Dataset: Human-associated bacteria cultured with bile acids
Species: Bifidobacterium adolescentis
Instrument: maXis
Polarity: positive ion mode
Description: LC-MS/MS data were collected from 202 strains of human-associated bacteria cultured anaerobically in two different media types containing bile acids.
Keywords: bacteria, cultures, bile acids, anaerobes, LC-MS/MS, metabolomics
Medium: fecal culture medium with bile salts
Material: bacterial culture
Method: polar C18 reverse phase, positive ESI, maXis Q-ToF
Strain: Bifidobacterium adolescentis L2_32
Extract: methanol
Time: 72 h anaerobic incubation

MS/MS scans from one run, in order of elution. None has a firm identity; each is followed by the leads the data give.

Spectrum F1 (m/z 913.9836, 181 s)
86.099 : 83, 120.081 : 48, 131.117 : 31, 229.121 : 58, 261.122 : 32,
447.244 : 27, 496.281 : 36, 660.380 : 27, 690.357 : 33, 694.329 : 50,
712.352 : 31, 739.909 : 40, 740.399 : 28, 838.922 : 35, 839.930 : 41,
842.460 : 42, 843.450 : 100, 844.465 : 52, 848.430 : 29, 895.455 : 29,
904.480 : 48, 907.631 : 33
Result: Fragments with one fitting formula: 120.081 C8H10N+. Commonly read as 120.081 (phenylalanine immonium), though other structures fit.

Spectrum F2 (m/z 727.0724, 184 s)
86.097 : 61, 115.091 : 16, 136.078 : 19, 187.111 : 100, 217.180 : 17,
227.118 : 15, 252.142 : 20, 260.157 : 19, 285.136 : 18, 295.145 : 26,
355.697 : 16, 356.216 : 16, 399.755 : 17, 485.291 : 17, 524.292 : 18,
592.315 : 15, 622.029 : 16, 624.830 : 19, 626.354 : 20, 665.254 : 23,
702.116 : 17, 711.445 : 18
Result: Fragments with one fitting formula: 86.097 C5H12N+. Commonly read as 86.097 (leucine or isoleucine immonium), though other structures fit.

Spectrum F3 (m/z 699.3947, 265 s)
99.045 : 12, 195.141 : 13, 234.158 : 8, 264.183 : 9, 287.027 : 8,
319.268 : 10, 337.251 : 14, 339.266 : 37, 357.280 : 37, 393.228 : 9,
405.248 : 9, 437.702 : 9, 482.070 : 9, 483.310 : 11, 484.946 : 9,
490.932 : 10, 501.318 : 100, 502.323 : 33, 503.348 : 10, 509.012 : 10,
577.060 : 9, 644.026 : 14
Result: Tentative composition C36H59O13+.

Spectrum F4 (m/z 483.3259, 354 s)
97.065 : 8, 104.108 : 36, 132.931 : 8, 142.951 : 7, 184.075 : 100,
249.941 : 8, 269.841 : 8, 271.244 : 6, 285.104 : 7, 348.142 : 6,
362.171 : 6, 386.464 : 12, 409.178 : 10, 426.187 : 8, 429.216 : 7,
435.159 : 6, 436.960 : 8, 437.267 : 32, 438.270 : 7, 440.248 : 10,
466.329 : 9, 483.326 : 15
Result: Fragments with one fitting formula: 104.108 C5H14NO+. Commonly read as 104.108 (choline), though other structures fit.
